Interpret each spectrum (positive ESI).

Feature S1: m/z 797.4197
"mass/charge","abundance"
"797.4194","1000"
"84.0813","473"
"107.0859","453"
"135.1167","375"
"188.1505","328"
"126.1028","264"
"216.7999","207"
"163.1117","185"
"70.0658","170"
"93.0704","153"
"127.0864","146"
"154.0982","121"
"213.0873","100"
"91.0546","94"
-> Low-mass fragments fit 163.1117 C11H15O+, 154.0982 C7H12N3O+, 135.1167 C10H15+, 127.0864 C6H11N2O+, 126.1028 C6H12N3+, 107.0859 C8H11+, 93.0704 C7H9+, 91.0546 C7H7+, 84.0813 C5H10N+, 70.0658 C4H8N+. Often a marker: 91.0546 (benzyl or tropylium), 84.0813 (lysine or pipecolate immonium), 70.0658 (proline immonium); isomers are possible. Retention time: 6.2 min.

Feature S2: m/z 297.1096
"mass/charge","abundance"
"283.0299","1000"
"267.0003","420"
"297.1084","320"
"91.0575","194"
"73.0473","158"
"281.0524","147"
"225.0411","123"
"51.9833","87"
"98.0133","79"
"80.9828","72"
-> Reads as siloxane background ion. Confidence 0.95. Retention time: 5.6 min.

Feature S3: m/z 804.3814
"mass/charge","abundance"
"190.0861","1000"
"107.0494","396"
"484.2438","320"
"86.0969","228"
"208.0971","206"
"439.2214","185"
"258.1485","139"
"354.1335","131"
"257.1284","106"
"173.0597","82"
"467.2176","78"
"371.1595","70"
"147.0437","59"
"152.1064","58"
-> Low-mass fragments fit 107.0494 C7H7O+, 86.0969 C5H12N+. Often a marker: 86.0969 (leucine or isoleucine immonium); isomers are possible. Retention time: 6.0 min.

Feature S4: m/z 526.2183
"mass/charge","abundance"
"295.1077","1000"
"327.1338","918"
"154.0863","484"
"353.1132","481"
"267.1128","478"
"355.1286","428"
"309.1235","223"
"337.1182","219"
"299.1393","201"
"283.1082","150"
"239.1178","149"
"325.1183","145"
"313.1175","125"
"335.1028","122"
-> Ranked ion formulas (unconfirmed): C27H32N3O8+, score 0.69. The first would be C27H31N3O8 as [M+H]+. Under C27H32N3O8+: fragments: 355.1286 C19H19N2O5+, 353.1132 C19H17N2O5+, 337.1182 C19H17N2O4+, 335.1028 C19H15N2O4+, 327.1338 C18H19N2O4+, 325.1183 C18H17N2O4+, 309.1235 C18H17N2O3+, 299.1393 C17H19N2O3+, 295.1077 C17H15N2O3+, 283.1082 C16H15N2O3+, 267.1128 C16H15N2O2+, 239.1178 C15H15N2O+, 154.0863 C8H12NO2+. Retention time: 6.3 min.

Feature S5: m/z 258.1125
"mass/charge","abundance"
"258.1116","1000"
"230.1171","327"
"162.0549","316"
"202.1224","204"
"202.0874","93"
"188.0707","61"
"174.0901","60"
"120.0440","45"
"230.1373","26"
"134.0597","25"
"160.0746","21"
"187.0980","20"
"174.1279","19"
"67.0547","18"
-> Composition C15H16NO3+; not identified further. Confidence 1.00. Retention time: 6.0 min.
Fragment ions: 258.1116 C15H16NO3+ precursor; 202.1224 C13H16NO+; 202.0874 C12H12NO2+; 188.0707 C11H10NO2+; 174.1279 C12H16N+; 162.0549 C9H8NO2+; 134.0597 C8H8NO+; 120.0440 C7H6NO+; 67.0547 C5H7+

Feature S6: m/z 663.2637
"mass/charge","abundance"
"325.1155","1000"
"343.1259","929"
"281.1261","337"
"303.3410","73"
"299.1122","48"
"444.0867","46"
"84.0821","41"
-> Tentative composition C32H40N4NaO10+. Confidence 0.55. Retention time: 6.0 min.
Fragment ions: 343.1259 C13H19N4O7+; 299.1122 C13H16N4NaO3+; 281.1261 C15H18N2NaO2+

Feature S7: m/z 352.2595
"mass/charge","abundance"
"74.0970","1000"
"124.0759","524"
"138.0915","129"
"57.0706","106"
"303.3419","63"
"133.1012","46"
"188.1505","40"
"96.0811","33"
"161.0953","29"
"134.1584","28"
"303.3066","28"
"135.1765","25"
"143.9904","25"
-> Ion C19H34N3O3+, likely [M+H]+ of C19H33N3O3; structure open. Confidence 0.71. Retention time: 6.2 min.
Fragment ions: 138.0915 C8H12NO+; 133.1012 C10H13+; 124.0759 C7H10NO+; 74.0970 C4H12N+; 57.0706 C4H9+

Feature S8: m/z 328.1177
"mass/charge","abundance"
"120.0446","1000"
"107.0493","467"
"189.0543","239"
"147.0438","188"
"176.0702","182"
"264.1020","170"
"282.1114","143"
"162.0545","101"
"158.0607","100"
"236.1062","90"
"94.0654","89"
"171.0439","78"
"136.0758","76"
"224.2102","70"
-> Tentative composition C18H18NO5+. Confidence 0.55. Retention time: 5.4 min.
Fragment ions: 264.1020 C17H14NO2+; 189.0543 C11H9O3+; 176.0702 C10H10NO2+; 171.0439 C11H7O2+; 162.0545 C9H8NO2+; 158.0607 C10H8NO+; 147.0438 C9H7O2+; 136.0758 C8H10NO+; 120.0446 C7H6NO+; 107.0493 C7H7O+; 94.0654 C6H8N+

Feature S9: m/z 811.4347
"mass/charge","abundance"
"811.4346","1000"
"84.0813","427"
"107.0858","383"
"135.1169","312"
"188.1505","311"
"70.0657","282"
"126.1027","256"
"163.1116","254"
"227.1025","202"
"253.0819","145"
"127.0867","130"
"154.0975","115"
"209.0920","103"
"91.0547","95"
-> Low-mass fragments fit 163.1116 C11H15O+, 154.0975 C7H12N3O+, 135.1169 C10H15+, 127.0867 C6H11N2O+, 126.1027 C6H12N3+, 107.0858 C8H11+, 91.0547 C7H7+, 84.0813 C5H10N+, 70.0657 C4H8N+. Often a marker: 91.0547 (benzyl or tropylium), 84.0813 (lysine or pipecolate immonium), 70.0657 (proline immonium); isomers are possible. Retention time: 6.3 min.

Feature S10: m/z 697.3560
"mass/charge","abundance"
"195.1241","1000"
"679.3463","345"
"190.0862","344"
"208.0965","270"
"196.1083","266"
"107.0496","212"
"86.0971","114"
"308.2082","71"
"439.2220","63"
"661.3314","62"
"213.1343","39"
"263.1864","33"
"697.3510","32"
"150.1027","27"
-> Losses from the precursor: H2O to 679.3463. Low-mass fragments fit 107.0496 C7H7O+, 86.0971 C5H12N+. Retention time: 5.7 min.

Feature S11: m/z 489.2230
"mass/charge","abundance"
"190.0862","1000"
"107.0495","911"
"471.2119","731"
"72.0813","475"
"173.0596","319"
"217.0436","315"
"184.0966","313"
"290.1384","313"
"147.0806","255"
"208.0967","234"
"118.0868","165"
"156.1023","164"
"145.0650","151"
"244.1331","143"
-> Tentative composition C25H33N2O8+. Confidence 0.55. Retention time: 6.0 min.
Fragment ions: 290.1384 C16H20NO4+; 244.1331 C15H18NO2+; 208.0967 C11H14NO3+; 190.0862 C11H12NO2+; 184.0966 C9H14NO3+; 173.0596 C11H9O2+; 156.1023 C8H14NO2+; 147.0806 C10H11O+; 145.0650 C10H9O+; 118.0868 C5H12NO2+; 107.0495 C7H7O+; 72.0813 C4H10N+

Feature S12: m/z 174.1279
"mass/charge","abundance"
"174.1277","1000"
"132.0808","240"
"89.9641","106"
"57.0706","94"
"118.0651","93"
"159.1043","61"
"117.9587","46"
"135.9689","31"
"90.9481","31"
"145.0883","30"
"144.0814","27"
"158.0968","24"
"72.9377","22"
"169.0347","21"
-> [M+H]+ of C12H15N; best candidate, uncertain: 2,2,4-Trimethyl-1,2-dihydroquinoline, CC1=CC(C)(C)Nc2ccccc21. Confidence 0.59. Retention time: 5.8 min.
Fragment ions: 174.1277 C12H16N+ precursor; 159.1043 C11H13N+•; 158.0968 C11H12N+; 145.0883 C10H11N+•; 144.0814 C10H10N+; 132.0808 C9H10N+; 118.0651 C8H8N+; 57.0706 C4H9+
Possible structures for C12H15N [M+H]+ (probability): 0.59 2,2,4-Trimethyl-1,2-dihydroquinoline, CC1=CC(C)(C)Nc2ccccc21; 0.06 3-tert-butyl-1H-indole, CC(C)(C)c1c[nH]c2ccccc12; 0.04 2-tert-butyl-3H-indole, CC(C)(C)C1=Nc2ccccc2C1; 0.31 none of these

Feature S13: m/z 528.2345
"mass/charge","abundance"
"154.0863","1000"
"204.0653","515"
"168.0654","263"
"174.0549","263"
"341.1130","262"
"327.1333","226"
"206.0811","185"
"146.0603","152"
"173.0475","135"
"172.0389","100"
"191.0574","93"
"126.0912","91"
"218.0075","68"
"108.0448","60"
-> Low-mass fragments fit 154.0863 C8H12NO2+, 126.0912 C7H12NO+, 108.0448 C6H6NO+. Retention time: 6.2 min.

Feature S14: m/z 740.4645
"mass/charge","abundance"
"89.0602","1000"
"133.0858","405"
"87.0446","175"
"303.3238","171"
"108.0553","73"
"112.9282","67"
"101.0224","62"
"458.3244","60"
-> [M+NH4]+ of C32H66O17, probably HO-PEG16-OH, OCCOCCOCCOCCOCCOCCOCCOCCOCCOCCOCCOCCOCCOCCOCCOCCO. Likely class: Organooxygen compounds. Confidence 0.81. Retention time: 5.7 min.
Fragment ions: 133.0858 C6H13O3+ (piece *CCOCCOCCO); 89.0602 C4H9O2+ (piece *CCOCCO); 87.0446 C4H7O2+
Possible structures for C32H66O17 [M+NH4]+ (probability): 0.81 HO-PEG16-OH, OCCOCCOCCOCCOCCOCCOCCOCCOCCOCCOCCOCCOCCOCCOCCOCCO; 0.19 none of these

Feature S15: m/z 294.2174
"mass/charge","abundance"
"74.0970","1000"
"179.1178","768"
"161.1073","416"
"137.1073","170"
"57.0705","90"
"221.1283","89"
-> Ranked ion formulas (unconfirmed): C16H28N3O2+, score 0.81. The first would be C16H27N3O2 as [M+H]+. Under C16H28N3O2+: main product ions: 221.1283 C12H17N2O2+, 179.1178 C10H15N2O+, 161.1073 C10H13N2+, 137.1073 C8H13N2+, 74.0970 C4H12N+, 57.0705 C4H9+. Retention time: 5.4 min.

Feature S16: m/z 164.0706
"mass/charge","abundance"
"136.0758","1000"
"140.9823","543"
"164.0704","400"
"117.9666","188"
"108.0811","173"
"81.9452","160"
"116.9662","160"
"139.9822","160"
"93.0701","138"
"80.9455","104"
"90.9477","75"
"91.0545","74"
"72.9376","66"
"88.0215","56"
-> Composition C9H10NO2+; not identified further. Retention time: 5.4 min.

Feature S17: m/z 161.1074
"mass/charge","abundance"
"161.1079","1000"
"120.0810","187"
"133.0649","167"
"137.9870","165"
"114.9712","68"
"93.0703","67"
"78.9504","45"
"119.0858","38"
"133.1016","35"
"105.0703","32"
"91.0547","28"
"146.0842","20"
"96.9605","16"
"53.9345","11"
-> Composition C10H13N2+; not identified further. Retention time: 5.6 min.

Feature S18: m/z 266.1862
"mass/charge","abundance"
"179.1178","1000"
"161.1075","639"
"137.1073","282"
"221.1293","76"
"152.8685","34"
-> Ranked ion formulas (unconfirmed): C14H24N3O2+, score 0.70. The first would be C14H23N3O2 as [M+H]+. Under C14H24N3O2+: fragments: 221.1293 C12H17N2O2+, 179.1178 C10H15N2O+, 161.1075 C10H13N2+, 137.1073 C8H13N2+. Retention time: 5.4 min.

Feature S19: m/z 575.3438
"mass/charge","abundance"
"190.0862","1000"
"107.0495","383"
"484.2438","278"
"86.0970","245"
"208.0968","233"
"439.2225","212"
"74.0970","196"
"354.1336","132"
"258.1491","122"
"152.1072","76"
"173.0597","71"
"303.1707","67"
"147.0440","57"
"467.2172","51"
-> Low-mass fragments fit 152.1072 C9H14NO+, 107.0495 C7H7O+, 86.0970 C5H12N+, 74.0970 C4H12N+. Often a marker: 86.0970 (leucine or isoleucine immonium); isomers are possible. Retention time: 6.0 min.

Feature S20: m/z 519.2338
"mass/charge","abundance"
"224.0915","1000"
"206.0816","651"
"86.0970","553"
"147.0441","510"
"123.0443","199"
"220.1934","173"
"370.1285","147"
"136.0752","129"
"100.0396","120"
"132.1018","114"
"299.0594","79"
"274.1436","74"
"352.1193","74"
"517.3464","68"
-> Tentative composition C26H35N2O9+. Confidence 0.54. Retention time: 6.0 min.
Fragment ions: 370.1285 C20H20NO6+; 274.1436 C16H20NO3+; 224.0915 C11H14NO4+; 220.1934 C14H24N2+•; 206.0816 C11H12NO3+; 147.0441 C9H7O2+; 136.0752 C8H10NO+; 132.1018 C6H14NO2+; 123.0443 C7H7O2+; 100.0396 C4H6NO2+; 86.0970 C5H12N+

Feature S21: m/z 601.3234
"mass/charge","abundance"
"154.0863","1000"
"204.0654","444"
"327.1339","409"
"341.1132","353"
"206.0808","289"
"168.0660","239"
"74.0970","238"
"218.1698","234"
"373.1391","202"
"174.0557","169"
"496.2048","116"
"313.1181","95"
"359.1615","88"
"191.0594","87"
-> Ranked ion formulas (unconfirmed): C31H45N4O8+, score 0.09. Low-mass fragments fit 168.0660 C8H10NO3+, 154.0863 C8H12NO2+, 74.0970 C4H12N+. Retention time: 6.2 min.

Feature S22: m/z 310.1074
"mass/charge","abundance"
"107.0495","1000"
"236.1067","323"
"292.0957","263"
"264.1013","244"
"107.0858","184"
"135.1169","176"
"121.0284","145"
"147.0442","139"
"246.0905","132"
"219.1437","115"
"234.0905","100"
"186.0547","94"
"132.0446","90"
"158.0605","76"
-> Ion C18H16NO4+, likely [M+H]+ of C18H15NO4; structure open. Confidence 0.77. Retention time: 5.7 min.
Fragment ions: 236.1067 C16H14NO+; 186.0547 C11H8NO2+; 158.0605 C10H8NO+; 147.0442 C9H7O2+; 132.0446 C8H6NO+; 121.0284 C7H5O2+; 107.0858 C8H11+; 107.0495 C7H7O+

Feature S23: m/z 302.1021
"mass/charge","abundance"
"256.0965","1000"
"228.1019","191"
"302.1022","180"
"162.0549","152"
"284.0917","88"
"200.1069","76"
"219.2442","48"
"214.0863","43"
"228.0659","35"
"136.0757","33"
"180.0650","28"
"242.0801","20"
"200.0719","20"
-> Ion C16H16NO5+, likely [M+H]+ of C16H15NO5; structure open. Confidence 0.72. Retention time: 5.5 min.
Fragment ions: 302.1022 C16H16NO5+ precursor; 284.0917 C16H14NO4+; 256.0965 C15H14NO3+; 228.1019 C14H14NO2+; 214.0863 C13H12NO2+; 200.1069 C13H14NO+; 162.0549 C9H8NO2+

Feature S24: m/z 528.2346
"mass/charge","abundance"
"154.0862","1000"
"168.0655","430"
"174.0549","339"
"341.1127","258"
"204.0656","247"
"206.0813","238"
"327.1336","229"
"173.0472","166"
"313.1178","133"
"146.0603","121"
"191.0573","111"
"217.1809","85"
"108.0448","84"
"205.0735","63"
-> Low-mass fragments fit 168.0655 C8H10NO3+, 154.0862 C8H12NO2+, 108.0448 C6H6NO+. Retention time: 5.9 min.

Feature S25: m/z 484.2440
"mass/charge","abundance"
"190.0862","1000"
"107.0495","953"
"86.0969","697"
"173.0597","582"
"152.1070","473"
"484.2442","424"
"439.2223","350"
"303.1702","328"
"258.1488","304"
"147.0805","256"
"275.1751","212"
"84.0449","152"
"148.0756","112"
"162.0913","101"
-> Ion C26H34N3O6+, likely [M+H]+ of C26H33N3O6; structure open. Confidence 0.82. Retention time: 6.0 min.
Fragment ions: 484.2442 C26H34N3O6+ precursor; 439.2223 C25H31N2O5+; 303.1702 C17H23N2O3+; 275.1751 C16H23N2O2+; 258.1488 C16H20NO2+; 190.0862 C11H12NO2+; 173.0597 C11H9O2+; 162.0913 C10H12NO+; 152.1070 C9H14NO+; 148.0756 C9H10NO+; 147.0805 C10H11O+; 107.0495 C7H7O+; 86.0969 C5H12N+; 84.0449 C4H6NO+

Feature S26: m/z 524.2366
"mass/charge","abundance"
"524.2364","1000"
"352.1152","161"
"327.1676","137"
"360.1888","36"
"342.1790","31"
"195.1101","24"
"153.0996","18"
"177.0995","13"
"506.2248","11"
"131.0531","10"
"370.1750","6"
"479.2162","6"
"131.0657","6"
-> Ion C26H35N3NaO7+, likely [M+Na]+ of C26H35N3O7; structure open. Confidence 0.82. Retention time: 6.0 min.
Fragment ions: 524.2364 C26H35N3NaO7+ precursor; 360.1888 C16H28N2O7+•; 342.1790 C17H25N3NaO3+; 327.1676 C17H24N2NaO3+; 195.1101 C8H16N2NaO2+; 177.0995 C8H14N2NaO+; 153.0996 C6H14N2NaO+

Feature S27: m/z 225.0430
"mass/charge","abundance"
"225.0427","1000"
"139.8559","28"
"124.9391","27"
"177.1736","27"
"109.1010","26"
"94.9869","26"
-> Reads as inorganic or metal-containing ion. Confidence 0.65. Retention time: 5.5 min.

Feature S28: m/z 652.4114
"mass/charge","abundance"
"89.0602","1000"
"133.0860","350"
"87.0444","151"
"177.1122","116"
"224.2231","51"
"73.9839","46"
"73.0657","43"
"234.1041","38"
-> [M+NH4]+ of C28H58O15, probably HO-PEG14-OH, OCCOCCOCCOCCOCCOCCOCCOCCOCCOCCOCCOCCOCCOCCO. Likely class: Organooxygen compounds. Confidence 0.85. Retention time: 5.4 min.
Fragment ions: 177.1122 C8H17O4+ (piece *CCOCCOCCOCCO); 133.0860 C6H13O3+ (piece *CCOCCOCCO); 89.0602 C4H9O2+ (piece *CCOCCO); 87.0444 C4H7O2+; 73.0657 C4H9O+
Possible structures for C28H58O15 [M+NH4]+ (probability): 0.85 HO-PEG14-OH, OCCOCCOCCOCCOCCOCCOCCOCCOCCOCCOCCOCCOCCOCCO; 0.15 none of these

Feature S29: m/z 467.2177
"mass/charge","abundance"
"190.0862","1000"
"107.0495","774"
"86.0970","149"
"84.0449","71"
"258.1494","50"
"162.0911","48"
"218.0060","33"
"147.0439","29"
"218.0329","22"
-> Tentative composition C26H31N2O6+. This ion alone may not settle the call. Confidence 0.88. Retention time: 6.0 min.
Fragment ions: 258.1494 C16H20NO2+; 190.0862 C11H12NO2+; 162.0911 C10H12NO+; 107.0495 C7H7O+; 86.0970 C5H12N+; 84.0449 C4H6NO+

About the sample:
Organism or sample type: Nodularia sphaerocarpa PCC 7804
MS platform: Q Exactive HF
Study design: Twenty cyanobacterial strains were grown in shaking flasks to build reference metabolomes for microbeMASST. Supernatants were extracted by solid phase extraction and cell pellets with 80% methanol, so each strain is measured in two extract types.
Material: culture supernatant
Setting: shaking flask culture
Extract: solid phase extraction
Study: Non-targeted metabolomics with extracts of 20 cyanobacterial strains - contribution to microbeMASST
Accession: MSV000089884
